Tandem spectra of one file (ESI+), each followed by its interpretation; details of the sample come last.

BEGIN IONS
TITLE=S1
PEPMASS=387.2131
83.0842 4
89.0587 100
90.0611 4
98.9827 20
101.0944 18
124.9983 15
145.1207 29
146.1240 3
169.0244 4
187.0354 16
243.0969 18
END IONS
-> Best ion formula, uncertain: C16H36O8P+. Another ion of the same compound would help confirm this. Observed at 4.4 min.
Peak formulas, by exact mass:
- 89.0587 C4H9O2+
- 187.0354 C4H12O6P+

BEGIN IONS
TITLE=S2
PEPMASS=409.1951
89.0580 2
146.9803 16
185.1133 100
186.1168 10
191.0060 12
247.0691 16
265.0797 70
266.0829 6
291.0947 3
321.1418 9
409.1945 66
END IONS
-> Best ion formula, uncertain: C16H35NaO8P+. Another ion of the same compound would help confirm this. Observed at 4.5 min.

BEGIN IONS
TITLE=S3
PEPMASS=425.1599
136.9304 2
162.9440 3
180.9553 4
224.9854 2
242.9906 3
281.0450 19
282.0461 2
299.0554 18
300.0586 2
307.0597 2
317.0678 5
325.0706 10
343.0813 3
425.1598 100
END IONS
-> Likely metal adduct ion. Observed at 4.5 min.

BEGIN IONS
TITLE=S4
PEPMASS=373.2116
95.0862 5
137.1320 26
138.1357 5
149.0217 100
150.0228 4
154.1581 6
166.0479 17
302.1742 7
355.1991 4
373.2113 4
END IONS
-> Best ion formula, uncertain: C21H29N2O4+. A better scan would help confirm this. Some main peaks are unassigned, so the spectrum may be mixed. Observed at 4.5 min.

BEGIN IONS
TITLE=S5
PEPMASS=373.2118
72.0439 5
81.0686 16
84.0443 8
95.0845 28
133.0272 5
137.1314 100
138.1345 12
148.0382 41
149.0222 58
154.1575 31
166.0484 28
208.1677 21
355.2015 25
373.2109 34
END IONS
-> C21H29N2O4+; most likely C21H28N2O4 as [M+H]+. No structure assigned. Likely class: Benzene and substituted derivatives. A better scan would help confirm this. Observed at 4.6 min.
Peak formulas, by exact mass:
- 72.0439 C3H6NO+
- 84.0443 C4H6NO+
- 95.0845 C7H11+
- 137.1314 C10H17+
- 148.0382 C8H6NO2+
- 149.0222 C8H5O3+
- 355.2015 C21H27N2O3+ (H2O lost)
- 373.2109 C21H29N2O4+ precursor

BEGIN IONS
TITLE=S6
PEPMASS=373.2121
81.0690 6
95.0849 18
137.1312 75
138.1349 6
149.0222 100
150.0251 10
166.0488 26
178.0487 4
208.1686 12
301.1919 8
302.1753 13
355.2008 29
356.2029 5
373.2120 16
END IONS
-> C21H29N2O4+; most likely C21H28N2O4 as [M+H]+. No structure assigned. Likely class: Benzene and substituted derivatives. A better scan would help confirm this. Observed at 4.7 min.
Peak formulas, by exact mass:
- 81.0690 C6H9+
- 95.0849 C7H11+
- 149.0222 C8H5O3+
- 166.0488 C8H8NO3+
- 178.0487 C9H8NO3+ (C12H21NO lost)
- 208.1686 C13H22NO+ (C8H7NO3 lost)
- 302.1753 C18H24NO3+ (C3H5NO lost)
- 355.2008 C21H27N2O3+ (H2O lost)
- 373.2120 C21H29N2O4+ precursor

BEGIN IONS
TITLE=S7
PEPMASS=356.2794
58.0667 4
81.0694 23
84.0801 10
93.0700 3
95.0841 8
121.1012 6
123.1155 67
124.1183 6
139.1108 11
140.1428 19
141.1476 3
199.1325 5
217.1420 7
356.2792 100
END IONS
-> Composition C20H38NO4+; not identified further. A better scan would help confirm this. Observed at 4.8 min.

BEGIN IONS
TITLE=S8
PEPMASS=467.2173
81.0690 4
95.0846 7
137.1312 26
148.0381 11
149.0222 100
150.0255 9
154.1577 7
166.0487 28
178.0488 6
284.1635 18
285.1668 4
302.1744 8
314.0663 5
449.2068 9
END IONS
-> Best ion formula, uncertain: C26H31N2O6+. Another ion of the same compound would help confirm this. Observed at 4.8 min.
Peak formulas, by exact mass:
- 81.0690 C6H9+
- 95.0846 C7H11+
- 148.0381 C8H6NO2+
- 149.0222 C8H5O3+
- 166.0487 C8H8NO3+
- 178.0488 C9H8NO3+
- 284.1635 C18H22NO2+ (C8H9NO4 lost)
- 302.1744 C18H24NO3+ (C8H7NO3 lost)
- 314.0663 C16H12NO6+ (C10H19N lost)
- 449.2068 C26H29N2O5+ (H2O lost)

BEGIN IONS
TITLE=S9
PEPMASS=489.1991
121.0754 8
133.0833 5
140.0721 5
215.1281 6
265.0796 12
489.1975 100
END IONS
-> Best ion formula, uncertain: C26H30N2NaO6+. A better scan would help confirm this. Observed at 4.9 min.
Peak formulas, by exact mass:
- 121.0754 C7H9N2+
- 215.1281 C11H19O4+
- 265.0796 C10H14N2NaO5+
- 489.1975 C26H30N2NaO6+ precursor

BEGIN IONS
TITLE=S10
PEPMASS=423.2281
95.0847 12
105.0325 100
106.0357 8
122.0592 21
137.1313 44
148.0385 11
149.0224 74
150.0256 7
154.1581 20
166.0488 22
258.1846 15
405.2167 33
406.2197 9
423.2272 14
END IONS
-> C25H31N2O4+; most likely C25H30N2O4 as [M+H]+. No structure assigned. Likely class: Benzene and substituted derivatives. A better scan would help confirm this. Observed at 5.2 min.
Peak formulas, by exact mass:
- 95.0847 C7H11+
- 105.0325 C7H5O+
- 122.0592 C7H8NO+
- 137.1313 C10H17+
- 148.0385 C8H6NO2+
- 149.0224 C8H5O3+
- 154.1581 C10H20N+
- 166.0488 C8H8NO3+
- 258.1846 C17H24NO+ (C8H7NO3 lost)
- 405.2167 C25H29N2O3+ (H2O lost)
- 423.2272 C25H31N2O4+ precursor

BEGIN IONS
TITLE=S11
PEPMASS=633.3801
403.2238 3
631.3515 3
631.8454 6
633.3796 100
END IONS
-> Best ion formula, uncertain: C40H49N4O3+. A better scan would help confirm this. Observed at 5.5 min.

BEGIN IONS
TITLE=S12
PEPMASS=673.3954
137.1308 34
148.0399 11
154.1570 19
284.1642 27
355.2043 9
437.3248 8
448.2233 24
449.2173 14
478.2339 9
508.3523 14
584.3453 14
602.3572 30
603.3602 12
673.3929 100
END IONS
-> Best ion formula, uncertain: C39H53N4O6+. Observed at 5.5 min.
Peak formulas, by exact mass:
- 148.0399 C8H6NO2+
- 284.1642 C18H22NO2+
- 355.2043 C26H27O+
- 437.3248 C26H45O5+
- 448.2233 C26H30N3O4+
- 449.2173 C25H29N4O4+
- 478.2339 C27H32N3O5+ (C12H21NO lost)
- 508.3523 C31H46N3O3+ (C8H7NO3 lost)
- 584.3453 C36H46N3O4+ (C3H7NO2 lost)
- 602.3572 C36H48N3O5+ (C3H5NO lost)
- 673.3929 C39H53N4O6+ precursor

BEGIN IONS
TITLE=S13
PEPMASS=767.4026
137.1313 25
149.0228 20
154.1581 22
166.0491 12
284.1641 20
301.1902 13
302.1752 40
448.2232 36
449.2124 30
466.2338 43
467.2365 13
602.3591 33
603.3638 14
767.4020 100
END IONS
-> C44H55N4O8+; most likely C44H54N4O8 as [M+H]+. No structure assigned. Observed at 5.7 min.
Peak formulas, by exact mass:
- 149.0228 C8H5O3+
- 154.1581 C10H20N+
- 166.0491 C8H8NO3+
- 284.1641 C18H22NO2+
- 301.1902 C18H25N2O2+
- 302.1752 C18H24NO3+
- 448.2232 C26H30N3O4+
- 466.2338 C26H32N3O5+
- 602.3591 C36H48N3O5+ (C8H7NO3 lost)
- 767.4020 C44H55N4O8+ precursor

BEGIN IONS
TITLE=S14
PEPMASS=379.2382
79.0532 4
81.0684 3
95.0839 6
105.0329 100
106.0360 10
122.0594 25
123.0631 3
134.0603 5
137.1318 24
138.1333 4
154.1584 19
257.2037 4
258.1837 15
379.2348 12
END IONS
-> Tentatively N-[(5-benzamido-1,3,3-trimethylcyclohexyl)methyl]benzamide, CC1(C)CC(NC(=O)c2ccccc2)CC(C)(CNC(=O)c2ccccc2)C1 (C24H30N2O2, [M+H]+). Likely class: Benzene and substituted derivatives. Observed at 5.7 min.
Peak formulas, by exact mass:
- 105.0329 C7H5O+
- 122.0594 C7H8NO+
- 134.0603 C8H8NO+
- 137.1318 C10H17+
- 154.1584 C10H20N+
- 379.2348 C24H31N2O2+ precursor
Candidates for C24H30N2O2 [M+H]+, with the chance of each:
- 65% N-[(5-benzamido-1,3,3-trimethylcyclohexyl)methyl]benzamide, CC1(C)CC(NC(=O)c2ccccc2)CC(C)(CNC(=O)c2ccccc2)C1
- 4% N-[4-(2-benzamidopropan-2-yl)-1-methylcyclohexyl]benzamide, CC1(NC(=O)c2ccccc2)CCC(C(C)(C)NC(=O)c2ccccc2)CC1
- 31% other

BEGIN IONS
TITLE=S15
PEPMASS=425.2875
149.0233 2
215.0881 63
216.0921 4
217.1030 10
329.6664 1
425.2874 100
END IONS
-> C22H42NaO6+; most likely C22H42O6 as [M+Na]+. No structure assigned. Observed at 5.9 min.
Peak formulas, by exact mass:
- 215.0881 C8H16NaO5+
- 425.2874 C22H42NaO6+ precursor

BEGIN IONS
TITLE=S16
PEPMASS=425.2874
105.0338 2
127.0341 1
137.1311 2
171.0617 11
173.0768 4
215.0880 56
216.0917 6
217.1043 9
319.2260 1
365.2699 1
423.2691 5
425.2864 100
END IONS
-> C22H42NaO6+; most likely C22H42O6 as [M+Na]+. No structure assigned. Observed at 5.9 min.
Peak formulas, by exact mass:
- 171.0617 C6H12NaO4+
- 215.0880 C8H16NaO5+
- 217.1043 C8H18NaO5+
- 425.2864 C22H42NaO6+ precursor

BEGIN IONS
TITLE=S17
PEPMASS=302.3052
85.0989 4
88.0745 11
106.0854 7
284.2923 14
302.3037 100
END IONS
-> Composition C18H40NO2+; not identified further. Observed at 5.9 min.

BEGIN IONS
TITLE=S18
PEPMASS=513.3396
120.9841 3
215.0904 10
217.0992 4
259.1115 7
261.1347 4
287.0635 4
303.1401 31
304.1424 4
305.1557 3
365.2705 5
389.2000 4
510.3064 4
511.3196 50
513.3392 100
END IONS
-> Best ion formula, uncertain: C26H50NaO8+. A better scan would help confirm this. Observed at 5.9 min.

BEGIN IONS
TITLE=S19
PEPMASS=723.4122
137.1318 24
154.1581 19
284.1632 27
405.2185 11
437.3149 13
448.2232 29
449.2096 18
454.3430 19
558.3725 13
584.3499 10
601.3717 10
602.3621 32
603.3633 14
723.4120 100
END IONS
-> C43H55N4O6+; most likely C43H54N4O6 as [M+H]+. No structure assigned. Observed at 6.0 min.
Peak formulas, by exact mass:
- 137.1318 C10H17+
- 154.1581 C10H20N+
- 284.1632 C18H22NO2+
- 405.2185 C28H27N3+•
- 437.3149 C28H41N2O2+
- 448.2232 C26H30N3O4+
- 449.2096 C31H29O3+
- 454.3430 C28H44N3O2+
- 558.3725 C40H48NO+ (C3H7N3O5 lost)
- 602.3621 C41H48NO3+ (C2H7N3O3 lost)
- 723.4120 C43H55N4O6+ precursor

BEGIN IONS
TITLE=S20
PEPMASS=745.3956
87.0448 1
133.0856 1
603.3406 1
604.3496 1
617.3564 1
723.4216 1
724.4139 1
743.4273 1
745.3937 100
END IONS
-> Best ion formula, uncertain: C43H54N4NaO6+. Another ion of the same compound would help confirm this. Observed at 6.0 min.
Peak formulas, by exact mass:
- 87.0448 C4H7O2+
- 604.3496 C37H47N3NaO3+ (C6H7NO3 lost)
- 745.3937 C43H54N4NaO6+ precursor

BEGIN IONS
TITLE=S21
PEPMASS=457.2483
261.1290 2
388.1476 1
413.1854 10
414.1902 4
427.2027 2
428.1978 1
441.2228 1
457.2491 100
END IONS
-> Composition C29H33N2O3+; not identified further. A better scan would help confirm this. Observed at 6.1 min.
Peak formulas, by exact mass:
- 413.1854 C26H25N2O3+ (C3H8 lost)
- 427.2027 C27H27N2O3+ (C2H6 lost)
- 457.2491 C29H33N2O3+ precursor

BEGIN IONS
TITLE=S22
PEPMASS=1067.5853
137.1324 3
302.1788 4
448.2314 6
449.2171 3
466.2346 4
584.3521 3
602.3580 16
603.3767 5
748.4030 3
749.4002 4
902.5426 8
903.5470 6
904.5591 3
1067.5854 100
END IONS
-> Fragments with one fitting formula: 137.1324 C10H17+. Observed at 6.2 min.

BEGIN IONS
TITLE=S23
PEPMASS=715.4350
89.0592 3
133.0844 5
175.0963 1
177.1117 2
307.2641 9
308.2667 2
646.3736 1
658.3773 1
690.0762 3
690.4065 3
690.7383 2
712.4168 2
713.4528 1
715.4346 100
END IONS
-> Fragments with one fitting formula: 89.0592 C4H9O2+. Commonly read as 89.0592 (polyethylene glycol unit), though other structures fit. Observed at 6.5 min.

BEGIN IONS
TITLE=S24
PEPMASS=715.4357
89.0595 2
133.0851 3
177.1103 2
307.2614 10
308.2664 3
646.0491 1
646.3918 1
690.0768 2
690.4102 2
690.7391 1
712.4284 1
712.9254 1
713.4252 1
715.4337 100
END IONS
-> Fragments with one fitting formula: 89.0595 C4H9O2+. Commonly read as 89.0595 (polyethylene glycol unit), though other structures fit. Observed at 6.5 min.

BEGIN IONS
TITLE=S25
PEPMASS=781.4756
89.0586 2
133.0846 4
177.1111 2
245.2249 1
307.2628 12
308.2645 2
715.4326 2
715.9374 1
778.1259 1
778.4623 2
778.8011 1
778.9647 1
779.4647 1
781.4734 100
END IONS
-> Best ion formula, uncertain: C42H69O13+. A better scan would help confirm this. Observed at 6.5 min.
Peak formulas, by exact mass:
- 177.1111 C8H17O4+
- 307.2628 C20H35O2+
- 781.4734 C42H69O13+ precursor
Candidates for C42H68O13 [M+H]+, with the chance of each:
- 29% Saikosaponin A, CC1OC(OC2CCC3(C)C(CCC4(C)C3C=CC35OCC6(CCC(C)(C)CC63)C(O)CC45C)C2(C)CO)C(O)C(OC2OC(CO)C(O)C(O)C2O)C1O
- 71% other

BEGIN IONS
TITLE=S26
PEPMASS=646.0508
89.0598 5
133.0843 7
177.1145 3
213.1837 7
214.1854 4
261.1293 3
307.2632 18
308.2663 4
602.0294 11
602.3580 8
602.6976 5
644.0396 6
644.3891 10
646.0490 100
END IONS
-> Fragments with one fitting formula: 89.0598 C4H9O2+. Commonly read as 89.0598 (polyethylene glycol unit), though other structures fit. Observed at 6.6 min.

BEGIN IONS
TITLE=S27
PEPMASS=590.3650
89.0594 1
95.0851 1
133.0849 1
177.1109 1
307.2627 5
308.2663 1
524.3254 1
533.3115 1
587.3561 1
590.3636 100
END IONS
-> Fragments with one fitting formula: 95.0851 C7H11+, 89.0594 C4H9O2+. Observed at 6.7 min.

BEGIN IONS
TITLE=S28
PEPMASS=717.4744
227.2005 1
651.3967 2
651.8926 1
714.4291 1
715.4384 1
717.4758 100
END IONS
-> Best ion formula, uncertain: C44H66N2O4P+. A better scan would help confirm this. Observed at 6.8 min.

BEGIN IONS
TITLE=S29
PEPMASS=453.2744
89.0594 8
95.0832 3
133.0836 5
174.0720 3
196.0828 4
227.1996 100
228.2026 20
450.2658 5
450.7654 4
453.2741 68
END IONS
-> Tentatively Repaglinide, CCOc1cc(CC(=O)NC(CC(C)C)c2ccccc2N2CCCCC2)ccc1C(=O)O (C27H36N2O4, [M+H]+). A better scan would help confirm this. Observed at 6.9 min.
Peak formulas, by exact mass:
- 227.1996 C14H27O2+
- 453.2741 C27H37N2O4+ precursor
Candidates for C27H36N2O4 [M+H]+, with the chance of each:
- 56% Repaglinide, CCOc1cc(CC(=O)NC(CC(C)C)c2ccccc2N2CCCCC2)ccc1C(=O)O
- 44% other

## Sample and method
Source given for the study: Marine Sediment
Mass spectrometer: impact
Study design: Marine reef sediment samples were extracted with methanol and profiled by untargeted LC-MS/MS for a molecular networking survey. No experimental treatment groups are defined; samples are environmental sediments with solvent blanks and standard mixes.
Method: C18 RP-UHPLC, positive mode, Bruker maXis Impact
Material: marine reef sediment
Extract: 50% methanol
Data set: SEED Sediment Samples Dec 2018
Accession: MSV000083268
